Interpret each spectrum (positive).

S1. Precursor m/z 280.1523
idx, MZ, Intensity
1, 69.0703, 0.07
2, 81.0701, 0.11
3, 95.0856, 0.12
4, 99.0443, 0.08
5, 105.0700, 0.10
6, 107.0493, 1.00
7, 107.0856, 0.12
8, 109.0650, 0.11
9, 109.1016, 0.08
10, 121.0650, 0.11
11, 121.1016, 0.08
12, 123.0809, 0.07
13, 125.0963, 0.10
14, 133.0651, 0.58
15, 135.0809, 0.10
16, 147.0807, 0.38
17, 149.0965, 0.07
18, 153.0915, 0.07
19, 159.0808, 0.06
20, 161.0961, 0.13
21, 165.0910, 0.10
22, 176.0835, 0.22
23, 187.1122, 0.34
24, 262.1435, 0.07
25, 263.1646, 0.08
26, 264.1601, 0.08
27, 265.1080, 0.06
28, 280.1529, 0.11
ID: Ion C13H23NNaO4+, likely [M+Na]+ of C13H23NO4; structure open. Another ion of the same compound would help confirm this. (p = 0.80). Eluted at 3.4 min.
Peak assignments: 280.1529 precursor | 187.1122 C13H15O+ | 176.0835 C11H12O2+• | 165.0910 C10H13O2+ | 161.0961 C11H13O+ | 159.0808 C11H11O+ | 153.0915 C9H13O2+ | 149.0965 C10H13O+ | 147.0807 C10H11O+ | 135.0809 C9H11O+ | 133.0651 C9H9O+ | 125.0963 C8H13O+ | 123.0809 C8H11O+ | 121.1016 C9H13+ | 121.0650 C8H9O+ | 109.1016 C8H13+ | 109.0650 C7H9O+ | 107.0856 C8H11+ | 107.0493 C7H7O+ | 105.0700 C8H9+ | 99.0443 C5H7O2+ | 95.0856 C7H11+ | 81.0701 C6H9+ | 69.0703 C5H9+

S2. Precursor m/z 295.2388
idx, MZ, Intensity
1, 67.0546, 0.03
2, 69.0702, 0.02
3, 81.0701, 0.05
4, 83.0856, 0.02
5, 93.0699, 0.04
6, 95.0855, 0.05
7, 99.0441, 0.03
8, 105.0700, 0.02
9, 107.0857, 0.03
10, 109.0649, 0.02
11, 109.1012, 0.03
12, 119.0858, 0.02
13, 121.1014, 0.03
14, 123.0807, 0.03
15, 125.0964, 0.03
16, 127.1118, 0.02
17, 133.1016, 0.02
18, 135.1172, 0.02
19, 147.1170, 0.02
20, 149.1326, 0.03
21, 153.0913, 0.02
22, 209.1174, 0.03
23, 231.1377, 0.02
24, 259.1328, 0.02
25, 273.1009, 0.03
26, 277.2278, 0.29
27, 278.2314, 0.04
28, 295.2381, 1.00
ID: Neutral losses: H2O to 277.2278. Ranked ion formulas (unconfirmed): C17H31N2O2+ (score 0.87, explains 82%). Top candidate: [M+H]+ of C17H30N2O2. Under C17H31N2O2+: assigned ions: 277.2278 C17H29N2O+, 153.0913 C9H13O2+, 149.1326 C11H17+, 147.1170 C11H15+, 135.1172 C10H15+, 133.1016 C10H13+, 127.1118 C8H15O+, 125.0964 C8H13O+, 123.0807 C8H11O+, 121.1014 C9H13+, 119.0858 C9H11+, 109.1012 C8H13+, 109.0649 C7H9O+, 107.0857 C8H11+, 105.0700 C8H9+, 99.0441 C5H7O2+, 95.0855 C7H11+, 93.0699 C7H9+, 83.0856 C6H11+, 81.0701 C6H9+, 69.0702 C5H9+, 67.0546 C5H7+. Eluted at 3.7 min.

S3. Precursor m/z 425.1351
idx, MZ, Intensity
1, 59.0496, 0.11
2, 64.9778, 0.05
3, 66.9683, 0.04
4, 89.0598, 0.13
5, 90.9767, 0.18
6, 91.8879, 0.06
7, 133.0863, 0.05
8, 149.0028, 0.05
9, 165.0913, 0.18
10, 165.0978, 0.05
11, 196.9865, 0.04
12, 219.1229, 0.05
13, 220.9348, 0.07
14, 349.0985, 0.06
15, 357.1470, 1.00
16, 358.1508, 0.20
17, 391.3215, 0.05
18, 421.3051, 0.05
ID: By mass alone: 89.0598 C4H9O2+, 59.0496 C3H7O+. Ranked ion formulas (unconfirmed): C17H26N2NaO7S+ (score 0.09, explains 64%). Eluted at 5.3 min.

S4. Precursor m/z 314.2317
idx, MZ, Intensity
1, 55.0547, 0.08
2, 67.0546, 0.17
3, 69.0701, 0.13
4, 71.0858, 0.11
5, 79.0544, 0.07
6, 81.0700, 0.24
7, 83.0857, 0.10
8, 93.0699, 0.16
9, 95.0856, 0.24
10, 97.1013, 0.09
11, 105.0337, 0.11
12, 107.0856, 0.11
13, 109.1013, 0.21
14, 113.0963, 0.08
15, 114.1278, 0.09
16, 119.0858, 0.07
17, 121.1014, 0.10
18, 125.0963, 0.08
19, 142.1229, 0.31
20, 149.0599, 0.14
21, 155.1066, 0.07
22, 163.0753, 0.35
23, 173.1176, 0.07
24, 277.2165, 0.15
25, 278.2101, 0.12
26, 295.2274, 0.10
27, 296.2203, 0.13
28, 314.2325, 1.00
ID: Best ion formula, uncertain: C17H32NO4+. (p = 0.79). Eluted at 4.1 min.
Peak assignments: 314.2325 precursor | 173.1176 C9H17O3+ | 163.0753 C10H11O2+ | 155.1066 C9H15O2+ | 149.0599 C9H9O2+ | 142.1229 C8H16NO+ | 125.0963 C8H13O+ | 121.1014 C9H13+ | 119.0858 C9H11+ | 114.1278 C7H16N+ | 113.0963 C7H13O+ | 109.1013 C8H13+ | 107.0856 C8H11+ | 105.0337 C7H5O+ | 97.1013 C7H13+ | 95.0856 C7H11+ | 93.0699 C7H9+ | 83.0857 C6H11+ | 81.0700 C6H9+ | 79.0544 C6H7+ | 71.0858 C5H11+ | 69.0701 C5H9+ | 67.0546 C5H7+ | 55.0547 C4H7+

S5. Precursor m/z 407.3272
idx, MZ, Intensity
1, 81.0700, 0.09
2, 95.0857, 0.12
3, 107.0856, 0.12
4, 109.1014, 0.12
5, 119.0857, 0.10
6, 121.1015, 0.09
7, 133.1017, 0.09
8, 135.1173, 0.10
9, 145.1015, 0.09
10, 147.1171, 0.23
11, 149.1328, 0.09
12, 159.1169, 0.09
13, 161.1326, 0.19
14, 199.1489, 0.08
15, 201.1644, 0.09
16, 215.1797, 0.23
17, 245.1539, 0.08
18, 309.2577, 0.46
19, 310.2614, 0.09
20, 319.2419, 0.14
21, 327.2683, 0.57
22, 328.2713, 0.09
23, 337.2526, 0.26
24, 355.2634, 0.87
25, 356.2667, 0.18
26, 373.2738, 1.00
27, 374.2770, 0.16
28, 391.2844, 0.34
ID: By mass alone: 161.1326 C12H17+, 159.1169 C12H15+, 149.1328 C11H17+, 147.1171 C11H15+, 145.1015 C11H13+, 135.1173 C10H15+, 133.1017 C10H13+, 121.1015 C9H13+, 119.0857 C9H11+, 109.1014 C8H13+, 107.0856 C8H11+, 95.0857 C7H11+, 81.0700 C6H9+. Ranked ion formulas (unconfirmed): C24H43N2O3+ (score 0.10, explains 56%). Eluted at 4.5 min.

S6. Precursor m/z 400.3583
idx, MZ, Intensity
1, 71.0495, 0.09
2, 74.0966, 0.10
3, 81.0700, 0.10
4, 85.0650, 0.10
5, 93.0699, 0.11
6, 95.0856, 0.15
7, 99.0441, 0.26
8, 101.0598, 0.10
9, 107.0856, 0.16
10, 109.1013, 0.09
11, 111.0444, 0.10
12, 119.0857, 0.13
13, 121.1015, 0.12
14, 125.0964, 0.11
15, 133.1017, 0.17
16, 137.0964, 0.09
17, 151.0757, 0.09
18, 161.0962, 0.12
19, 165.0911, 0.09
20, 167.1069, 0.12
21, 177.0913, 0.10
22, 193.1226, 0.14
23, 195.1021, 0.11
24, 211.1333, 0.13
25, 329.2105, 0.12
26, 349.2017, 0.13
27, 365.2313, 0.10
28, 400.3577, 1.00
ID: By mass alone: 137.0964 C9H13O+, 133.1017 C10H13+, 125.0964 C8H13O+, 121.1015 C9H13+, 119.0857 C9H11+, 111.0444 C6H7O2+, 109.1013 C8H13+, 107.0856 C8H11+, 101.0598 C5H9O2+, 99.0441 C5H7O2+, 95.0856 C7H11+, 93.0699 C7H9+, 85.0650 C5H9O+, 81.0700 C6H9+, 74.0966 C4H12N+, 71.0495 C4H7O+. Eluted at 4.1 min.

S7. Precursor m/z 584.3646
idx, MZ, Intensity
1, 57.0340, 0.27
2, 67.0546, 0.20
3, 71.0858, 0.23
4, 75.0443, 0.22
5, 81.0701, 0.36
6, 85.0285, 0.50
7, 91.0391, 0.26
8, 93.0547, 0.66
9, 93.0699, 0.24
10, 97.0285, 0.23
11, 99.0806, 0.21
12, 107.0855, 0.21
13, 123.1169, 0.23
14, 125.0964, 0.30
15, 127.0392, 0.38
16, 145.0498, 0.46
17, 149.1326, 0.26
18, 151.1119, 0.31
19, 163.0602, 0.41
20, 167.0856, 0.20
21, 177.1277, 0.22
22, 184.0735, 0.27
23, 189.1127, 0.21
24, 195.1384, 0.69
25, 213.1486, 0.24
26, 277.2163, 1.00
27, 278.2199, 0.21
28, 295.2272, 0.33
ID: Ion C27H54NO12+, likely [M+NH4]+ of C27H50O12; structure open. (p = 0.71). Eluted at 3.5 min.
Peak assignments: 295.2272 C18H31O3+ | 277.2163 C18H29O2+ | 213.1486 C12H21O3+ | 195.1384 C12H19O2+ | 189.1127 C9H17O4+ | 184.0735 C9H12O4+• | 177.1277 C12H17O+ | 167.0856 C13H11+ | 163.0602 C6H11O5+ | 151.1119 C10H15O+ | 149.1326 C11H17+ | 145.0498 C6H9O4+ | 127.0392 C6H7O3+ | 125.0964 C8H13O+ | 123.1169 C9H15+ | 107.0855 C8H11+ | 99.0806 C6H11O+ | 97.0285 C5H5O2+ | 93.0699 C7H9+ | 93.0547 C3H9O3+ | 91.0391 C3H7O3+ | 85.0285 C4H5O2+ | 81.0701 C6H9+ | 75.0443 C3H7O2+ | 71.0858 C5H11+ | 67.0546 C5H7+ | 57.0340 C3H5O+

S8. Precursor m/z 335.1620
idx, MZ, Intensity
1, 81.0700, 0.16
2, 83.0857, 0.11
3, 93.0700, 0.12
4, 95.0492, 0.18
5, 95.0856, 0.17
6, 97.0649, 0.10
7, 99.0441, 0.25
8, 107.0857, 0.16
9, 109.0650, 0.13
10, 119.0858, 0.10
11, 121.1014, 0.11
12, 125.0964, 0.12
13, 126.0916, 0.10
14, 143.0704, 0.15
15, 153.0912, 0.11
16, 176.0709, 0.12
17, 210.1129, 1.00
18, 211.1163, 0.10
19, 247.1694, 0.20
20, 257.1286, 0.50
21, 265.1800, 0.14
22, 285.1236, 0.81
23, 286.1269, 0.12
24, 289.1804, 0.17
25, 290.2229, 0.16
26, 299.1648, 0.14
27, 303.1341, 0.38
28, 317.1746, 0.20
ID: Ion C17H23N2O5+, likely [M+H]+ of C17H22N2O5; structure open. A better scan would help confirm this. (p = 0.72). Eluted at 3.3 min.
Peak assignments: 303.1341 C16H19N2O4+ | 285.1236 C16H17N2O3+ | 257.1286 C15H17N2O2+ | 247.1694 C16H23O2+ | 210.1129 C11H16NO3+ | 176.0709 C10H10NO2+ | 153.0912 C9H13O2+ | 143.0704 C7H11O3+ | 126.0916 C7H12NO+ | 125.0964 C8H13O+ | 121.1014 C9H13+ | 119.0858 C9H11+ | 109.0650 C7H9O+ | 107.0857 C8H11+ | 99.0441 C5H7O2+ | 97.0649 C6H9O+ | 95.0856 C7H11+ | 95.0492 C6H7O+ | 93.0700 C7H9+ | 83.0857 C6H11+ | 81.0700 C6H9+

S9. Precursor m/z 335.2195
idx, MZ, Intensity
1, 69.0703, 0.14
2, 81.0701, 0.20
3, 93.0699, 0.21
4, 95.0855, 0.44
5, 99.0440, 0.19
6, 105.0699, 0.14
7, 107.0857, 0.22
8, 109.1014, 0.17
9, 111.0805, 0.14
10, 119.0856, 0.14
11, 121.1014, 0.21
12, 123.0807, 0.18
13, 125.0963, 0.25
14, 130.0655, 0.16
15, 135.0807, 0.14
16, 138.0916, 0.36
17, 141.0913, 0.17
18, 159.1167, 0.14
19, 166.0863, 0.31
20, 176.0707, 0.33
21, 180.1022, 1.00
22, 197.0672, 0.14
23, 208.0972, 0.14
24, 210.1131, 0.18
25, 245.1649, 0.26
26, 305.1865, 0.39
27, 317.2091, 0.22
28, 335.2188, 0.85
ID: Ion formula C18H32NaO4+; adduct and structure open. Another ion of the same compound would help confirm this. (p = 0.96). Eluted at 3.7 min.
Peak assignments: 335.2188 precursor | 317.2091 C18H30NaO3+ | 159.1167 C12H15+ | 141.0913 C8H13O2+ | 135.0807 C9H11O+ | 125.0963 C8H13O+ | 123.0807 C8H11O+ | 121.1014 C9H13+ | 119.0856 C9H11+ | 111.0805 C7H11O+ | 109.1014 C8H13+ | 107.0857 C8H11+ | 105.0699 C8H9+ | 99.0440 C5H7O2+ | 95.0855 C7H11+ | 93.0699 C7H9+ | 81.0701 C6H9+ | 69.0703 C5H9+

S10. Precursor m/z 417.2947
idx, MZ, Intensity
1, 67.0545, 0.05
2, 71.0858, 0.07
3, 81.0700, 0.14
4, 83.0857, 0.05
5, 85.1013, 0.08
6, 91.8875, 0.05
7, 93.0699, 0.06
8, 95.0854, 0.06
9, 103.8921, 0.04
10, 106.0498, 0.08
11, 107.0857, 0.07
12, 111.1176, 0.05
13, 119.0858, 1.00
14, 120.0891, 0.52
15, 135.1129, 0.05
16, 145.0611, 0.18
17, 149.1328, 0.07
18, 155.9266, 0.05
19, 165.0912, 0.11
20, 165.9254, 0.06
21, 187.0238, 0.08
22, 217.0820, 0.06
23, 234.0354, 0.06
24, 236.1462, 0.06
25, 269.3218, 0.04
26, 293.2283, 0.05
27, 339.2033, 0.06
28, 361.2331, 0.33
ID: Ion C21H41N2O6+, likely [M+H]+ of C21H40N2O6; structure open. A better scan would help confirm this. (p = 0.74). Eluted at 5.1 min.
Peak assignments: 361.2331 C17H33N2O6+ | 217.0820 C8H13N2O5+ | 187.0238 C7H7O6+ | 165.0912 C10H13O2+ | 149.1328 C11H17+ | 145.0611 C5H9N2O3+ | 135.1129 C5H15N2O2+ | 119.0858 C9H11+ | 111.1176 C8H15+ | 107.0857 C8H11+ | 106.0498 C3H8NO3+ | 95.0854 C7H11+ | 93.0699 C7H9+ | 85.1013 C6H13+ | 83.0857 C6H11+ | 81.0700 C6H9+ | 71.0858 C5H11+ | 67.0545 C5H7+
Candidates for C21H40N2O6 [M+H]+, with the chance of each: CCCCCCCCCCCCCC(O)CC(=O)NCC(=O)NC(CO)C(=O)O (in silico): 0.11 | CC(C)CCCCCCCCCCC(O)CC(=O)NCC(=O)NC(CO)C(=O)O (in silico): 0.04 | not listed: 0.85

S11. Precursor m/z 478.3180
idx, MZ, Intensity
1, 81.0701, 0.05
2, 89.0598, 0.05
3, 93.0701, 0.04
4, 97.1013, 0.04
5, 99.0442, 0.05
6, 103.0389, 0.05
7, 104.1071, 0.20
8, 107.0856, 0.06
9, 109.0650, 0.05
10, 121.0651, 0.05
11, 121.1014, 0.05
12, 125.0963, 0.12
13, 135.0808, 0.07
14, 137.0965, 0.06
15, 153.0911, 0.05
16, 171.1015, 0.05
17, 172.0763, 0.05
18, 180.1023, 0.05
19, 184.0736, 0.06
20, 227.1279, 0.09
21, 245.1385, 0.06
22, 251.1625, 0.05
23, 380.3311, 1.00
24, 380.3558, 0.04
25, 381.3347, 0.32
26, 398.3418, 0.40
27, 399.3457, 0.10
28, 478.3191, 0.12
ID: By mass alone: 137.0965 C9H13O+, 135.0808 C9H11O+, 125.0963 C8H13O+, 121.1014 C9H13+, 121.0651 C8H9O+, 107.0856 C8H11+, 104.1071 C5H14NO+, 103.0389 C4H7O3+. Possible markers: 104.1071 (choline). Eluted at 3.7 min.

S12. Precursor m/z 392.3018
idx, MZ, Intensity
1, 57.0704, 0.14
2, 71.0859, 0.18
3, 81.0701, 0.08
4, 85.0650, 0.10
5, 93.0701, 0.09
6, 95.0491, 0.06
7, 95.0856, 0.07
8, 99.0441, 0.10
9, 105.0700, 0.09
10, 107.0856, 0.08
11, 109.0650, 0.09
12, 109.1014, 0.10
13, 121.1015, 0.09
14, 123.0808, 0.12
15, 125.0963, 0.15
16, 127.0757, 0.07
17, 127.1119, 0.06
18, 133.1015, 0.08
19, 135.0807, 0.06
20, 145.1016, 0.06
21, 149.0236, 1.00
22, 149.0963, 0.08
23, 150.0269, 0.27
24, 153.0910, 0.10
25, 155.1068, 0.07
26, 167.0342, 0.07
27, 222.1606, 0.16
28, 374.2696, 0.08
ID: By mass alone: 155.1068 C9H15O2+, 149.0963 C10H13O+, 145.1016 C11H13+, 135.0807 C9H11O+, 133.1015 C10H13+, 127.1119 C8H15O+, 127.0757 C7H11O2+, 125.0963 C8H13O+, 123.0808 C8H11O+, 121.1015 C9H13+, 109.1014 C8H13+, 109.0650 C7H9O+, 107.0856 C8H11+, 105.0700 C8H9+, 99.0441 C5H7O2+, 95.0856 C7H11+, 95.0491 C6H7O+, 93.0701 C7H9+, 85.0650 C5H9O+, 81.0701 C6H9+, 71.0859 C5H11+, 57.0704 C4H9+. Eluted at 3.8 min.

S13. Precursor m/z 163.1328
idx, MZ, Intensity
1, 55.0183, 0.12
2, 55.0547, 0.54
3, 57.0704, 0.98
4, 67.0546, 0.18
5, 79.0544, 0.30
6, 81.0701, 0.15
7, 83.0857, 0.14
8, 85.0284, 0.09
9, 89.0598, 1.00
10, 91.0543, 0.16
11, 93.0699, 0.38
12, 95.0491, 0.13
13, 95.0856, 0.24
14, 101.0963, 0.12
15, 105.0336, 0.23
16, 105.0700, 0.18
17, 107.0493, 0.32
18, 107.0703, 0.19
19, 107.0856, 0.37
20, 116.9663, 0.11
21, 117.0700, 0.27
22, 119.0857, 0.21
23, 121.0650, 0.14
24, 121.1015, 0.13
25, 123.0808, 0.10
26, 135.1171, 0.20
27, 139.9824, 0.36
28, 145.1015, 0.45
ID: Ion C8H19O3+, likely [M+H]+ of C8H18O3; structure open. (p = 0.75). Eluted at 3.5 min.
Peak assignments: 107.0703 C4H11O3+ | 101.0963 C6H13O+ | 95.0856 C7H11+ | 93.0699 C7H9+ | 89.0598 C4H9O2+ | 83.0857 C6H11+ | 81.0701 C6H9+ | 79.0544 C6H7+ | 67.0546 C5H7+ | 57.0704 C4H9+ | 55.0547 C4H7+ | 55.0183 C3H3O+
Candidates for C8H18O3 [M+H]+, with the chance of each: CC(O)CCOCCC(C)O: 0.25 | 1-methoxy-3-[(2-methylpropan-2-yl)oxy]propan-2-ol, COCC(O)COC(C)(C)C: 0.10 | not listed: 0.65

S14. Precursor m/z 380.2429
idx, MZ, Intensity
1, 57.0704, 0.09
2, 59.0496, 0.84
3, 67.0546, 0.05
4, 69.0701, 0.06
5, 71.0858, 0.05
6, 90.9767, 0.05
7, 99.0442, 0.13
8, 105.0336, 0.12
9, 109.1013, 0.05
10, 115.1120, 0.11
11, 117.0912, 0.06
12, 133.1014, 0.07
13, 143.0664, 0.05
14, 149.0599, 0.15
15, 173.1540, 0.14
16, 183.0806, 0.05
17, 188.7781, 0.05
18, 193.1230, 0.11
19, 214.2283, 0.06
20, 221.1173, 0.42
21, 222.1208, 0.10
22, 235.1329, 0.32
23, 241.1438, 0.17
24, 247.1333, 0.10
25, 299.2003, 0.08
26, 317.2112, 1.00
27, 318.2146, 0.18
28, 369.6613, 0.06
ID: Ion C21H34NO5+, likely [M+NH4]+ of C21H30O5; structure open. A better scan would help confirm this. (p = 0.85). Eluted at 4.8 min.
Peak assignments: 317.2112 C20H29O3+ | 299.2003 C20H27O2+ | 247.1333 C15H19O3+ | 241.1438 C13H21O4+ | 235.1329 C14H19O3+ | 221.1173 C13H17O3+ | 193.1230 C12H17O2+ | 183.0806 C13H11O+ | 173.1540 C10H21O2+ | 149.0599 C9H9O2+ | 133.1014 C10H13+ | 117.0912 C6H13O2+ | 115.1120 C7H15O+ | 109.1013 C8H13+ | 105.0336 C7H5O+ | 99.0442 C5H7O2+ | 71.0858 C5H11+ | 69.0701 C5H9+ | 67.0546 C5H7+ | 59.0496 C3H7O+ | 57.0704 C4H9+

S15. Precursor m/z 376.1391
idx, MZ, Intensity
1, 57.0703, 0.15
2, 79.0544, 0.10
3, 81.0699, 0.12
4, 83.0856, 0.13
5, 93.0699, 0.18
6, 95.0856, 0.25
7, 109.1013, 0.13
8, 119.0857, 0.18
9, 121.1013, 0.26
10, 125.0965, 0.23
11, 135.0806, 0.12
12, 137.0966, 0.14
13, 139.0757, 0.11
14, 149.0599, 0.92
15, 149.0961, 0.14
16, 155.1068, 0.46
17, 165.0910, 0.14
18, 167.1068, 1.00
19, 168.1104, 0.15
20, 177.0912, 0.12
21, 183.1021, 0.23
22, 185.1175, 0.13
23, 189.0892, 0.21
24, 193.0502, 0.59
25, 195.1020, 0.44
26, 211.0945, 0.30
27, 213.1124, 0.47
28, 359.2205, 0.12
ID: Best ion formula, uncertain: C19H22NO7+. Another ion of the same compound would help confirm this. (p = 0.68). Eluted at 4.4 min.
Peak assignments: 213.1124 C11H17O4+ | 195.1020 C11H15O3+ | 193.0502 C10H9O4+ | 185.1175 C10H17O3+ | 183.1021 C10H15O3+ | 177.0912 C11H13O2+ | 167.1068 C10H15O2+ | 165.0910 C10H13O2+ | 155.1068 C9H15O2+ | 149.0961 C10H13O+ | 149.0599 C9H9O2+ | 139.0757 C8H11O2+ | 137.0966 C9H13O+ | 135.0806 C9H11O+ | 125.0965 C8H13O+ | 121.1013 C9H13+ | 119.0857 C9H11+ | 109.1013 C8H13+ | 95.0856 C7H11+ | 93.0699 C7H9+ | 83.0856 C6H11+ | 81.0699 C6H9+ | 79.0544 C6H7+ | 57.0703 C4H9+

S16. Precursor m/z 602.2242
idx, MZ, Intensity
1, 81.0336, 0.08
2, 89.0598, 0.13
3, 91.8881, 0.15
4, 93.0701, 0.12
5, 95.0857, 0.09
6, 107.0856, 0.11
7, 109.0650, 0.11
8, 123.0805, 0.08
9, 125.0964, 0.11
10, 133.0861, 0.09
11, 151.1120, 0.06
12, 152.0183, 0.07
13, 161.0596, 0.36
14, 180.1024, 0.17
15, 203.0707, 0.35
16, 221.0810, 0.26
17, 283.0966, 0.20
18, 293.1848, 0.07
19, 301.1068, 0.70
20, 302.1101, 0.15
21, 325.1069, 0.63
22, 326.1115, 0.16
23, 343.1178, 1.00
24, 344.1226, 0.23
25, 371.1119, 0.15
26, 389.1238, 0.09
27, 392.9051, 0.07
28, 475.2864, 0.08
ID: Ion C30H36NO12+, likely [M+NH4]+ of C30H32O12; structure open. (p = 0.83). Eluted at 3.6 min.
Peak assignments: 389.1238 C20H21O8+ | 371.1119 C20H19O7+ | 343.1178 C19H19O6+ | 325.1069 C19H17O5+ | 301.1068 C17H17O5+ | 283.0966 C17H15O4+ | 221.0810 C12H13O4+ | 203.0707 C12H11O3+ | 180.1024 C10H14NO2+ | 161.0596 C10H9O2+ | 152.0183 C3H6NO6+ | 151.1120 C10H15O+ | 133.0861 C6H13O3+ | 125.0964 C8H13O+ | 123.0805 C8H11O+ | 109.0650 C7H9O+ | 107.0856 C8H11+ | 95.0857 C7H11+ | 93.0701 C7H9+ | 89.0598 C4H9O2+ | 81.0336 C5H5O+

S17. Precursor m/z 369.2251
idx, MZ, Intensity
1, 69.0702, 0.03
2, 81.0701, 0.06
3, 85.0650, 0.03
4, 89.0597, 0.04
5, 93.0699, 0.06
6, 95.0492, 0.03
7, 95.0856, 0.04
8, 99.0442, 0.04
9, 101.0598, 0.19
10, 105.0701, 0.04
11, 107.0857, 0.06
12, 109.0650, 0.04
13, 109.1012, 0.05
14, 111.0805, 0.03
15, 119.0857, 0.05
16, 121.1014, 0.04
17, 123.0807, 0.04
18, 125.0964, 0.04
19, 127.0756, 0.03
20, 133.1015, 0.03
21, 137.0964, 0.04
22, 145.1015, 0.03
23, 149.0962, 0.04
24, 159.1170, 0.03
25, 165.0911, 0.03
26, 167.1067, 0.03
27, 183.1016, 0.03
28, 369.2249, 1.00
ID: A weak lead: FA 18:1;O4, C18H34O6, [M+Na]+. Another ion of the same compound would help confirm this. (p = 0.81). Eluted at 3.7 min.
Peak assignments: 369.2249 precursor | 183.1016 C10H15O3+ | 167.1067 C10H15O2+ | 165.0911 C10H13O2+ | 159.1170 C12H15+ | 149.0962 C10H13O+ | 145.1015 C11H13+ | 137.0964 C9H13O+ | 133.1015 C10H13+ | 127.0756 C7H11O2+ | 125.0964 C8H13O+ | 123.0807 C8H11O+ | 121.1014 C9H13+ | 119.0857 C9H11+ | 111.0805 C7H11O+ | 109.1012 C8H13+ | 109.0650 C7H9O+ | 107.0857 C8H11+ | 105.0701 C8H9+ | 101.0598 C5H9O2+ | 99.0442 C5H7O2+ | 95.0856 C7H11+ | 95.0492 C6H7O+ | 93.0699 C7H9+ | 89.0597 C4H9O2+ | 85.0650 C5H9O+ | 81.0701 C6H9+ | 69.0702 C5H9+

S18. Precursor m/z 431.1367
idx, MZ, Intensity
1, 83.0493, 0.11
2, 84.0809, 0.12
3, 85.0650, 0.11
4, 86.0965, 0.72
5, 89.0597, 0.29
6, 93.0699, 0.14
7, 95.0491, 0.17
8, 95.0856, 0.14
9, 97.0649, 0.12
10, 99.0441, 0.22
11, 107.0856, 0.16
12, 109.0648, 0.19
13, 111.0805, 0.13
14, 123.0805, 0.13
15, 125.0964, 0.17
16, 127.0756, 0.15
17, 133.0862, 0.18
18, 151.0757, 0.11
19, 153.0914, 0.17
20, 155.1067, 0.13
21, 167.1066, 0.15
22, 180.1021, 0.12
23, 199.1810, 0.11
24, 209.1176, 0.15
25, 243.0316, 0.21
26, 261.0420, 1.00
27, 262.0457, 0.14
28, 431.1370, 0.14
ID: By mass alone: 155.1067 C9H15O2+, 153.0914 C9H13O2+, 133.0862 C6H13O3+, 127.0756 C7H11O2+, 125.0964 C8H13O+, 123.0805 C8H11O+, 111.0805 C7H11O+, 109.0648 C7H9O+, 107.0856 C8H11+, 99.0441 C5H7O2+, 97.0649 C6H9O+, 95.0856 C7H11+, 95.0491 C6H7O+, 93.0699 C7H9+, 89.0597 C4H9O2+, 86.0965 C5H12N+, 85.0650 C5H9O+, 84.0809 C5H10N+, 83.0493 C5H7O+. Possible markers: 133.0862 (polyethylene glycol unit), 89.0597 (polyethylene glycol unit), 86.0965 (leucine or isoleucine immonium). Ranked ion formulas (unconfirmed): C21H24N2O6P+ (score 0.15, explains 96%). Eluted at 3.1 min.

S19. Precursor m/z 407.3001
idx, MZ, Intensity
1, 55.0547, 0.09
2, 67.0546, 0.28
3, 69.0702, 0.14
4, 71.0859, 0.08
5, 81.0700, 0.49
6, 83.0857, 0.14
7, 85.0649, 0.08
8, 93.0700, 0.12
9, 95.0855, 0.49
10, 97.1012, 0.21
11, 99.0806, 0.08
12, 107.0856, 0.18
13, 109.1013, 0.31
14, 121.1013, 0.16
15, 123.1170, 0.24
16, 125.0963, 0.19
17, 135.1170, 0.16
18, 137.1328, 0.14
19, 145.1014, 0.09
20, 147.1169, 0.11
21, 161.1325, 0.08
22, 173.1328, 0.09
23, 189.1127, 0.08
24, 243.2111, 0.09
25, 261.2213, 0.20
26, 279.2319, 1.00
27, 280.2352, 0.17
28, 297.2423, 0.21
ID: Ion C21H43O7+, likely [M+H]+ of C21H42O7; structure open. (p = 0.74). Eluted at 3.9 min.
Peak assignments: 297.2423 C18H33O3+ | 279.2319 C18H31O2+ | 261.2213 C18H29O+ | 243.2111 C18H27+ | 189.1127 C9H17O4+ | 173.1328 C13H17+ | 161.1325 C12H17+ | 147.1169 C11H15+ | 145.1014 C11H13+ | 137.1328 C10H17+ | 135.1170 C10H15+ | 125.0963 C8H13O+ | 123.1170 C9H15+ | 121.1013 C9H13+ | 109.1013 C8H13+ | 107.0856 C8H11+ | 99.0806 C6H11O+ | 97.1012 C7H13+ | 95.0855 C7H11+ | 93.0700 C7H9+ | 85.0649 C5H9O+ | 83.0857 C6H11+ | 81.0700 C6H9+ | 71.0859 C5H11+ | 69.0702 C5H9+ | 67.0546 C5H7+ | 55.0547 C4H7+

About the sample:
Organism or sample type: Homo sapiens
Mass spectrometer: Q Exactive
Study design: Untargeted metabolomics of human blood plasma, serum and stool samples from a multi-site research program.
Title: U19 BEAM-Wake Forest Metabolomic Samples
Keywords: Serum, Plasma, Fecal
Repository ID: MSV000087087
